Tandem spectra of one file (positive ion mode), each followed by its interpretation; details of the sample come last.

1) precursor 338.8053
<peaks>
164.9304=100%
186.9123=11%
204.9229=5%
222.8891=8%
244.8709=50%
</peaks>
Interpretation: Reads as inorganic or metal-containing ion. RT 0.7 min.

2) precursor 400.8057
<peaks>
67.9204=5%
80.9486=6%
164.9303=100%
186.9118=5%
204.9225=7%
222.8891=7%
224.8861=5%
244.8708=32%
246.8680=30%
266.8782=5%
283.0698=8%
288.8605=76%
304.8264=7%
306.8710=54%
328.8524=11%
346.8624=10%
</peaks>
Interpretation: Reads as inorganic or metal-containing ion. RT 0.7 min.

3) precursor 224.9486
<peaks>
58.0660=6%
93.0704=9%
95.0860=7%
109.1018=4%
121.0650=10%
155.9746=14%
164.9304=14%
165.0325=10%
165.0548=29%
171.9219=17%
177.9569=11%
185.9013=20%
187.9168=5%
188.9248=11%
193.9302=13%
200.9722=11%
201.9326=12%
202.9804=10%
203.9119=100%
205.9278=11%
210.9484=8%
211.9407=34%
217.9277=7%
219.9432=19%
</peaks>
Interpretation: Reads as inorganic or metal-containing ion. RT 0.8 min.

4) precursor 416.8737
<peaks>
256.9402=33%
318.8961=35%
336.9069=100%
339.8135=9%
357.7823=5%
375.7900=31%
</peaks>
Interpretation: Reads as inorganic or metal-containing ion. RT 1.1 min.

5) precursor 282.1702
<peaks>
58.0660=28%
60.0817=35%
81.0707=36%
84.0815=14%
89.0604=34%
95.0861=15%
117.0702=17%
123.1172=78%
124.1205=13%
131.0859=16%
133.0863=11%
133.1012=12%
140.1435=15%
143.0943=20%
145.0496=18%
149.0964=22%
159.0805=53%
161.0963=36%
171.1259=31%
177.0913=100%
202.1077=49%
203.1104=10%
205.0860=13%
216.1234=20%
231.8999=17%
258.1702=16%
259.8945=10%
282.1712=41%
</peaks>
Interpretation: Ion formula probably C15H24NO4+. RT 2.7 min.
Peak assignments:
m/z 81.0707 C6H9+
m/z 95.0861 C7H11+
m/z 117.0702 C9H9+
m/z 123.1172 C9H15+
m/z 131.0859 C10H11+
m/z 133.1012 C10H13+
m/z 145.0496 C6H9O4+
m/z 149.0964 C10H13O+
m/z 161.0963 C11H13O+
m/z 177.0913 C11H13O2+
m/z 202.1077 C9H16NO4+ (loss of C6H8)
m/z 205.0860 C12H13O3+ (loss of C3H11NO)
m/z 216.1234 C10H18NO4+ (loss of C5H6)
m/z 282.1712 C15H24NO4+ precursor

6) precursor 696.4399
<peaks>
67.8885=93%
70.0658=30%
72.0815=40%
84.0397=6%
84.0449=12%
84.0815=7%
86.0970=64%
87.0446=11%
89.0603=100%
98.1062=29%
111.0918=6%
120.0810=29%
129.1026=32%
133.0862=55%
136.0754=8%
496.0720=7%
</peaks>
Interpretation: Ion formula probably C30H66NO16+. RT 2.9 min.
Peak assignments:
m/z 87.0446 C4H7O2+
m/z 89.0603 C4H9O2+
m/z 133.0862 C6H13O3+

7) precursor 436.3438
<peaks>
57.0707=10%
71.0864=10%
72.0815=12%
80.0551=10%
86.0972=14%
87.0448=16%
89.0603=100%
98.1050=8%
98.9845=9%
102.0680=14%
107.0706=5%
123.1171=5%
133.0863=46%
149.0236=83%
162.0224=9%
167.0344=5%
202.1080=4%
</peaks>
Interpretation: C26H46NO4+; most likely C26H42O4 as [M+NH4]+. No structure assigned. Class: Benzene and substituted derivatives. This scan alone may not settle the call. RT 3.0 min.
Peak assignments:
m/z 57.0707 C4H9+
m/z 71.0864 C5H11+
m/z 87.0448 C4H7O2+
m/z 107.0706 C4H11O3+
m/z 123.1171 C9H15+
m/z 149.0236 C8H5O3+
m/z 167.0344 C8H7O4+
m/z 202.1080 C9H16NO4+

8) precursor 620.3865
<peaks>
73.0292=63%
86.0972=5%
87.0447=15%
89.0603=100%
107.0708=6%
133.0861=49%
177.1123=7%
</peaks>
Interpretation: C27H58NO14+; most likely C27H54O14 as [M+NH4]+. No structure assigned. RT 3.0 min.
Peak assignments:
m/z 73.0292 C3H5O2+
m/z 87.0447 C4H7O2+
m/z 89.0603 C4H9O2+
m/z 107.0708 C4H11O3+
m/z 133.0861 C6H13O3+
m/z 177.1123 C8H17O4+
Possible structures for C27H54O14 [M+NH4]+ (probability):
CCOC(=O)CCOCCOCCOCCOCCOCCOCCOCCOCCOCCOCCOCCO, p=33%
OCCOCCOCCOCCOCCOCCOCCOCCOCCOCCOCCOCCOCC1CO1, p=16%
none of these, p=51%

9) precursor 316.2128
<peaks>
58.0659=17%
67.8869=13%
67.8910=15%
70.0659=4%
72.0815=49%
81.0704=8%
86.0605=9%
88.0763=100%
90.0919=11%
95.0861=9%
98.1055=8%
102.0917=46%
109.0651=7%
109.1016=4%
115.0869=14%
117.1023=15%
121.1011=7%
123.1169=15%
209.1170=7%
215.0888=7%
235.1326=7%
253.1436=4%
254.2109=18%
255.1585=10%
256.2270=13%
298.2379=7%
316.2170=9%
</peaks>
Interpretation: Fragments with one fitting formula: 123.1169 C9H15+, 121.1011 C9H13+, 117.1023 C5H13N2O+, 115.0869 C5H11N2O+, 109.0651 C7H9O+, 102.0917 C5H12NO+, 95.0861 C7H11+, 90.0919 C4H12NO+, 88.0763 C4H10NO+, 86.0605 C4H8NO+, 81.0704 C6H9+, 72.0815 C4H10N+, 58.0659 C3H8N+. Candidate ion formulas, none certain: C16H30NO5+ (score 0.35, explains 62%). RT 3.1 min.

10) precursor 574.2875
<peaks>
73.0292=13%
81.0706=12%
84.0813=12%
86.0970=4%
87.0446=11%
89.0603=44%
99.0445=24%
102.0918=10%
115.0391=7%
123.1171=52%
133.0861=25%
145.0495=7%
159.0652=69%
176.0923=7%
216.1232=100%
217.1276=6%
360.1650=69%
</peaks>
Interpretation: Ion formula probably C27H44NO12+. RT 3.2 min.
Peak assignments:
m/z 73.0292 C3H5O2+
m/z 81.0706 C6H9+
m/z 84.0813 C5H10N+
m/z 86.0970 C5H12N+
m/z 87.0446 C4H7O2+
m/z 89.0603 C4H9O2+
m/z 99.0445 C5H7O2+
m/z 102.0918 C5H12NO+
m/z 115.0391 C5H7O3+
m/z 123.1171 C9H15+
m/z 133.0861 C6H13O3+
m/z 145.0495 C6H9O4+
m/z 159.0652 C7H11O4+
m/z 176.0923 C7H14NO4+
m/z 216.1232 C10H18NO4+
m/z 360.1650 C16H26NO8+

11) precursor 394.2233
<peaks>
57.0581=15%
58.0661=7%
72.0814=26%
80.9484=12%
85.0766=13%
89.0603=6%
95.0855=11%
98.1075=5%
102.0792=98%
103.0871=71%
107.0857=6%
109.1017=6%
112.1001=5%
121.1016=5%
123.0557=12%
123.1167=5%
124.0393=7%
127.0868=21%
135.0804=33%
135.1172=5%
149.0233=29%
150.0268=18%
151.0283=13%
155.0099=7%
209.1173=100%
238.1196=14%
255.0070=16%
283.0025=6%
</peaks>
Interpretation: Ion formula probably C21H32NO6+. RT 3.3 min.

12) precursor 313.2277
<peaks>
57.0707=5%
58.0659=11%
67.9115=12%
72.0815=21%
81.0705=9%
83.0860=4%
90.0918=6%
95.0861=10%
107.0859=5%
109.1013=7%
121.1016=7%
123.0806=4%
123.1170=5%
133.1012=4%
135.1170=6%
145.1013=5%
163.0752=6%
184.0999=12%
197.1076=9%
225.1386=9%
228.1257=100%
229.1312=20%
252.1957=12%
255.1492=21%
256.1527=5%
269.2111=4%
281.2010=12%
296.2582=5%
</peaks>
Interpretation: Ion formula probably C20H29N2O+. RT 3.5 min.
Peak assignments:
m/z 57.0707 C4H9+
m/z 58.0659 C3H8N+
m/z 72.0815 C4H10N+
m/z 81.0705 C6H9+
m/z 83.0860 C6H11+
m/z 90.0918 C4H12NO+
m/z 95.0861 C7H11+
m/z 107.0859 C8H11+
m/z 109.1013 C8H13+
m/z 121.1016 C9H13+
m/z 123.0806 C8H11O+
m/z 123.1170 C9H15+
m/z 133.1012 C10H13+
m/z 135.1170 C10H15+
m/z 145.1013 C11H13+
m/z 184.0999 C12H12N2+•
m/z 197.1076 C13H13N2+
m/z 225.1386 C15H17N2+ (loss of C5H12O)
m/z 228.1257 C14H16N2O+•
m/z 255.1492 C16H19N2O+ (loss of C4H10)
m/z 281.2010 C19H25N2+ (loss of CH4O)

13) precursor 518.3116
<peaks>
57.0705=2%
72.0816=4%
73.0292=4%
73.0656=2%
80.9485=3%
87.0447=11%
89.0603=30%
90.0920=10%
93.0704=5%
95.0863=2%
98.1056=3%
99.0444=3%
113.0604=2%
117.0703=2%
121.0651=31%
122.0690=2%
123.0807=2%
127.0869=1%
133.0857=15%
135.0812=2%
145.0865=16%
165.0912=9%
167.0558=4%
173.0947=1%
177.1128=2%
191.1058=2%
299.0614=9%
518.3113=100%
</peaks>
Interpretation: Fragments with one fitting formula: 145.0865 C7H13O3+, 135.0812 C9H11O+, 123.0807 C8H11O+, 121.0651 C8H9O+, 117.0703 C9H9+, 113.0604 C6H9O2+, 99.0444 C5H7O2+, 95.0863 C7H11+, 93.0704 C7H9+, 90.0920 C4H12NO+, 89.0603 C4H9O2+, 87.0447 C4H7O2+, 73.0656 C4H9O+, 73.0292 C3H5O2+, 72.0816 C4H10N+, 57.0705 C4H9+. Possible markers: 89.0603 (polyethylene glycol unit). RT 3.5 min.

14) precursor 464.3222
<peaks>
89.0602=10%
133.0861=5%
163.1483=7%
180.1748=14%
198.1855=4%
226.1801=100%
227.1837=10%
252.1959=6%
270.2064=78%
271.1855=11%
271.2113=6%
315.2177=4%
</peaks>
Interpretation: Candidate ion formulas, none certain: C23H46NO8+ (score 0.75, explains 84%). The first would be C23H42O8 as [M+NH4]+. Under C23H46NO8+: assigned ions: 315.2177 C17H31O5+, 270.2064 C15H28NO3+, 252.1959 C15H26NO2+, 226.1801 C13H24NO2+, 198.1855 C12H24NO+, 180.1748 C12H22N+, 163.1483 C12H19+, 133.0861 C6H13O3+, 89.0602 C4H9O2+. RT 3.5 min.

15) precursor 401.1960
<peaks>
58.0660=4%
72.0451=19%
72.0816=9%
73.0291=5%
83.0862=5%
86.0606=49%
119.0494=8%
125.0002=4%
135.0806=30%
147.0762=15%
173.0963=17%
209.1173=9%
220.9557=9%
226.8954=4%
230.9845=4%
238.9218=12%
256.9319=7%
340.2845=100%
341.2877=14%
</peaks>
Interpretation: Ion formula probably C23H29O6+. This scan alone may not settle the call. Much of the strong signal is not assigned to this ion. RT 3.6 min.

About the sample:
Organism or sample type: Mus musculus
Acquired on: Q Exactive Plus
Study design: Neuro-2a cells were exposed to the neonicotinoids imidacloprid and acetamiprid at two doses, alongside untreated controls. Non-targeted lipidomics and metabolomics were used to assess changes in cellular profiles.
Sample metadata: treatment: acetamiprid; material: cells; strain: Neuro-2a
Study: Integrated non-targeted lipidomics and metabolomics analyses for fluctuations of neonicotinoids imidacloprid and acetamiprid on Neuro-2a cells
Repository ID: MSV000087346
